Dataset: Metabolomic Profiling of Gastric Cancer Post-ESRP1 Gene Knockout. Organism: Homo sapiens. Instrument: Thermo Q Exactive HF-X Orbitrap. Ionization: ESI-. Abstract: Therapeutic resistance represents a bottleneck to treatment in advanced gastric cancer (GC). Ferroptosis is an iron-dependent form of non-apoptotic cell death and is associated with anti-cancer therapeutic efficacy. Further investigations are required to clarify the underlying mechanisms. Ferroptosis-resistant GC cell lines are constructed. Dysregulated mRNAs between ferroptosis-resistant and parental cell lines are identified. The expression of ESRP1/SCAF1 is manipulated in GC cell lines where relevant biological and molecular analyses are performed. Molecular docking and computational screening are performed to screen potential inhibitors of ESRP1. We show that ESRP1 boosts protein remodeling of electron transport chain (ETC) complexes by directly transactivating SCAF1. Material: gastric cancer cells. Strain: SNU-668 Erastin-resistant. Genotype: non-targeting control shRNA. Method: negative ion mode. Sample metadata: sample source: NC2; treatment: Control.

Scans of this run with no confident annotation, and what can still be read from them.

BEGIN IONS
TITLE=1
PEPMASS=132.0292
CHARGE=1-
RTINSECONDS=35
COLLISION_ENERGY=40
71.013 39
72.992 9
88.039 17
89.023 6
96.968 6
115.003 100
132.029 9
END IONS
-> [M-H]- of C4H7NO4; a weak lead is Aspartic acid, NC(CC(=O)O)C(=O)O or something close to it.
Peak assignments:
- 132.029 C4H6NO4- precursor
- 115.003 C4H3O4- (NH3 lost)
- 89.023 C3H5O3- (HNCO lost)
- 88.039 C3H6NO2- (CO2 lost)
- 72.992 C2HO3- (C2H5NO lost)
- 71.013 C3H3O2- (CH3NO2 lost)
Chance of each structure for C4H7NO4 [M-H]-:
- Aspartic acid, NC(CC(=O)O)C(=O)O (0.48)
- 4-amino-2-hydroxy-4-oxobutanoic acid, NC(=O)CC(O)C(=O)O (0.09)
- something else (0.43)

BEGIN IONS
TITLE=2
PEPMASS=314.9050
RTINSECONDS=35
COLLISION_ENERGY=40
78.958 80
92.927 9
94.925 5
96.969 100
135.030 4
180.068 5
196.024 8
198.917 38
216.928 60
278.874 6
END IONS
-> Reads as inorganic or metal-containing ion.

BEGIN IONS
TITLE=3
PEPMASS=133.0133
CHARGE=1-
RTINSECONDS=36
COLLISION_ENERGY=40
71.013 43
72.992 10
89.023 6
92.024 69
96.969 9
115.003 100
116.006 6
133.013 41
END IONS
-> [M-H]- of C4H6O5; a weak lead is Malic acid, O=C(O)CC(O)C(=O)O or something close to it.
Peak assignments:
- 133.013 C4H5O5- precursor
- 115.003 C4H3O4- (H2O lost)
- 89.023 C3H5O3- (CO2 lost)
- 72.992 C2HO3- (C2H4O2 lost)
- 71.013 C3H3O2- (CH2O3 lost)
Chance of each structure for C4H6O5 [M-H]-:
- Malic acid, O=C(O)CC(O)C(=O)O (0.23)
- 2,4,4-trihydroxybut-3-enoic acid, O=C(O)C(O)C=C(O)O (0.07)
- 2,3-dihydroxy-4-oxobutanoic acid, O=CC(O)C(O)C(=O)O (0.04)
- something else (0.66)

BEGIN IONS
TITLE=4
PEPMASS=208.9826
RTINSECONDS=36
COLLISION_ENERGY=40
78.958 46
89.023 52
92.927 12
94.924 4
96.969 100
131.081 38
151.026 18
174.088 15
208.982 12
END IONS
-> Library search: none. Formula: undetermined.

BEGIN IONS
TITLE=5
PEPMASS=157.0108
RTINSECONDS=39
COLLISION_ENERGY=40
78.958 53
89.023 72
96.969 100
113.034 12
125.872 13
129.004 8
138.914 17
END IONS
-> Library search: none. Formula: undetermined. The spectrum may be mixed.

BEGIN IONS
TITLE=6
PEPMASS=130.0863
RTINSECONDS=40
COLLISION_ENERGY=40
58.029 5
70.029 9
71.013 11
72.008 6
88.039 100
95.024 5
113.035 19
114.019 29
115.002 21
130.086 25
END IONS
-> Likely formula C6H13NO2 ([M-H]-, ion C6H12NO2-). The spectrum may be mixed.
Peak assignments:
- 130.086 C6H12NO2- precursor
- 88.039 C3H6NO2- (C3H6 lost)
- 72.008 C2H2NO2- (C4H10 lost)
- 71.013 C3H3O2- (C3H9N lost)
- 70.029 C3H4NO- (C3H8O lost)
- 58.029 C2H4NO- (C4H8O lost)

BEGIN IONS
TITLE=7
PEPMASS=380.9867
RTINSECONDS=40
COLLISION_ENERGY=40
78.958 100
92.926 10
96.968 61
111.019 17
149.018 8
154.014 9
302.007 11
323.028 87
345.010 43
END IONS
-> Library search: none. Formula: undetermined.

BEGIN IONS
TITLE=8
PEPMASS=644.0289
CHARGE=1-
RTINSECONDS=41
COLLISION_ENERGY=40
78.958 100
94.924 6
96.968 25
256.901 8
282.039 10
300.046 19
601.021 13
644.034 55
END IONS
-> Reads as inorganic or metal-containing ion.
